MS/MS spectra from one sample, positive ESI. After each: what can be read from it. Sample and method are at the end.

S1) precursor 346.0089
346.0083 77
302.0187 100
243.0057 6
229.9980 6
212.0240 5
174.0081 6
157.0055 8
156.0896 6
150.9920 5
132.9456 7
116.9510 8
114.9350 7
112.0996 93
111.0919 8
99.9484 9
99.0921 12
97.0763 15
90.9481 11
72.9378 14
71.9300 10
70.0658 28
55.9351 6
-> Probably not a sample metabolite as such: iron adduct ion, FeC10H14N2O8+. Retention time: 6.2 min.

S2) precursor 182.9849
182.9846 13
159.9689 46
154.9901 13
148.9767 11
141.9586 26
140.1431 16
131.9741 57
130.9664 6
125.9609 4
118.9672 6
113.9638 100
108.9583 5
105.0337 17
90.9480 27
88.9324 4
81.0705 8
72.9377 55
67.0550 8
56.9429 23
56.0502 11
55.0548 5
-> Likely inorganic or metal-containing ion. A better scan would help confirm this. Retention time: 6.4 min.

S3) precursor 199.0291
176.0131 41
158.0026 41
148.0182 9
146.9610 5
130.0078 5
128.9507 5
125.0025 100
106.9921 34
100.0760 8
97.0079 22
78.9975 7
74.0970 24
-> No confident match or formula. Retention time: 6.4 min.

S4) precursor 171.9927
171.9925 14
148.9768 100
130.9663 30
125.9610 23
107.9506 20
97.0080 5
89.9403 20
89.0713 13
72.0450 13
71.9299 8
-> Likely inorganic or metal-containing ion. Retention time: 6.3 min.

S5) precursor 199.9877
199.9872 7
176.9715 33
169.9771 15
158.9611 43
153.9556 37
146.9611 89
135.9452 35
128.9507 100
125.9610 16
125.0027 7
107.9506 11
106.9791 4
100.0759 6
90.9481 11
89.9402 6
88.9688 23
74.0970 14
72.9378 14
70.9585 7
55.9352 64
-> Likely inorganic or metal-containing ion. Retention time: 6.3 min.

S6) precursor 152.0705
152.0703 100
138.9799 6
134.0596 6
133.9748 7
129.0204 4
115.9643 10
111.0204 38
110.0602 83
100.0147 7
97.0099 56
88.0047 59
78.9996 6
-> [M+H]+ of C8H9NO2: Acetaminophen, CC(=O)Nc1ccc(O)cc1. Retention time: 6.3 min.

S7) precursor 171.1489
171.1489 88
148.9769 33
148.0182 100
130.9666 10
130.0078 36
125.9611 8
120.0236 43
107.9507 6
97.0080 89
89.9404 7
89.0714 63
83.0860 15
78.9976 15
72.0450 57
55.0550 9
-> C9H19N2O+; most likely C9H18N2O as [M+H]+. No structure assigned. Some main peaks are unassigned, so the spectrum may be mixed. Retention time: 6.3 min.

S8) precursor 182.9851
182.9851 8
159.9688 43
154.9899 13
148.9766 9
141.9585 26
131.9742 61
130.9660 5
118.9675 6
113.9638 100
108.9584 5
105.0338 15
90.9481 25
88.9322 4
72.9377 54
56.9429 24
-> Likely inorganic or metal-containing ion. Retention time: 6.3 min.

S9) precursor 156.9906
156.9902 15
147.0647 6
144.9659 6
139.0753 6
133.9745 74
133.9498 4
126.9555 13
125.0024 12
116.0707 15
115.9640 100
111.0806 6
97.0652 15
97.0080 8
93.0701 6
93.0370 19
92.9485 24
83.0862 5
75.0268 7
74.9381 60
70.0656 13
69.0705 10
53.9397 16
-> Likely inorganic or metal-containing ion. Retention time: 6.3 min.

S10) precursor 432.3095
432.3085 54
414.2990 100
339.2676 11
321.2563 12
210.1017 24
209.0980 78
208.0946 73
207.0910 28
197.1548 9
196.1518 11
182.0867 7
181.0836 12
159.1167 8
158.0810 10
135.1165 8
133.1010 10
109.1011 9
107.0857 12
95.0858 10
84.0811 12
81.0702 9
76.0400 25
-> Composition C26H42NO4+; not identified further. Another ion of the same compound would help confirm this. Retention time: 6.4 min.

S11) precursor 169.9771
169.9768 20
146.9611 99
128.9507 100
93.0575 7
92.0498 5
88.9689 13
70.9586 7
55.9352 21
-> Likely inorganic or metal-containing ion. Retention time: 6.3 min.

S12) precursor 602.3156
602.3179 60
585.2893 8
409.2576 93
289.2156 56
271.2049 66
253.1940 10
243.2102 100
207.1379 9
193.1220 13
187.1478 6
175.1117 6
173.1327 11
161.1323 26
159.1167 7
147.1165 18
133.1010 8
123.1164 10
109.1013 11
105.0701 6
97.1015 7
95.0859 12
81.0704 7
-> C29H48NO12+; most likely C29H44O12 as [M+NH4]+. No structure assigned. Retention time: 6.3 min.

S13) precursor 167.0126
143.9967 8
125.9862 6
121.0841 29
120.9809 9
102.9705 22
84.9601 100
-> Probably not a sample metabolite as such: calcium adduct ion, CaC5H7N2O2+. A better scan would help confirm this. Retention time: 6.4 min.

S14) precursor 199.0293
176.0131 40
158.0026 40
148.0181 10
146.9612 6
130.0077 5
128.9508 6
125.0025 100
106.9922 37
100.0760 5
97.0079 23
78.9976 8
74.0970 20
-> No annotation. Retention time: 6.3 min.

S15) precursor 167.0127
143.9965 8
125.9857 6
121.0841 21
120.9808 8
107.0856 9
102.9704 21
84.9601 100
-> Likely inorganic or metal-containing ion. Retention time: 6.2 min.

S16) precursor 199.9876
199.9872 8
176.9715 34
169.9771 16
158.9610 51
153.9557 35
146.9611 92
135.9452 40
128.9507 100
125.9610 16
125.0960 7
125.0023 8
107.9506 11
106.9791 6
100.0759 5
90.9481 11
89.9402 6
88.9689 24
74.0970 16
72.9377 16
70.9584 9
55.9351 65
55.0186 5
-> Likely inorganic or metal-containing ion. Retention time: 6.4 min.

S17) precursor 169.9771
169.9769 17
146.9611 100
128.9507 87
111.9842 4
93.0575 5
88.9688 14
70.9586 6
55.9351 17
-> Likely inorganic or metal-containing ion. Retention time: 6.2 min.

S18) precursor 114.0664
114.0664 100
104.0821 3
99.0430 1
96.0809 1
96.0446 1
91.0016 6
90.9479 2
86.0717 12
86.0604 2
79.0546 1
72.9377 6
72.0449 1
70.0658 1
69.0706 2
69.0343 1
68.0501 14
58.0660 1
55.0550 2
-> Composition C4H8N3O+; not identified further. A better scan would help confirm this. Retention time: 6.3 min.

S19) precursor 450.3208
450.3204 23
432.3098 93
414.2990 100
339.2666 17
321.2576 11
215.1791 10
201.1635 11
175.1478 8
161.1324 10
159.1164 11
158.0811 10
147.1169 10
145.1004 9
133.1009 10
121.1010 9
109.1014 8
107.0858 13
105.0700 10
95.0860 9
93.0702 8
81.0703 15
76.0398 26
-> Composition C26H44NO5+; not identified further. Possibly formed in the source. Retention time: 6.3 min.

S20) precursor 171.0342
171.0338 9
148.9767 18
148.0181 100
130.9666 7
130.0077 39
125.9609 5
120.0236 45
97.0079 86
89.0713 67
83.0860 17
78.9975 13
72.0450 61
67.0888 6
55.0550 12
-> Not annotated. Retention time: 6.4 min.

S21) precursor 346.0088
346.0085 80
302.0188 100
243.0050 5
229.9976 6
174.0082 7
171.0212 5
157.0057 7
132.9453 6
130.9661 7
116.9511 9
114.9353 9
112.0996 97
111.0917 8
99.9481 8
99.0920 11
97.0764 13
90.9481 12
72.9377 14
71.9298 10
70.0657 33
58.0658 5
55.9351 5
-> Probably not a sample metabolite as such: iron adduct ion, FeC10H14N2O8+. Retention time: 6.3 min.

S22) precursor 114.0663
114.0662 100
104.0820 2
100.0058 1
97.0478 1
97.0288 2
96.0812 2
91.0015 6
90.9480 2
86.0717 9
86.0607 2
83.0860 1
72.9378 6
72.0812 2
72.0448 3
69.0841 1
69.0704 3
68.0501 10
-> Composition C4H8N3O+; not identified further. A better scan would help confirm this. Retention time: 6.4 min.

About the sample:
Species: Homo sapiens
Study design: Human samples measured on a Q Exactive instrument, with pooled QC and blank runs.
Run details: method: Q Exactive
Study: data grenoble-08-06-2020-blabla
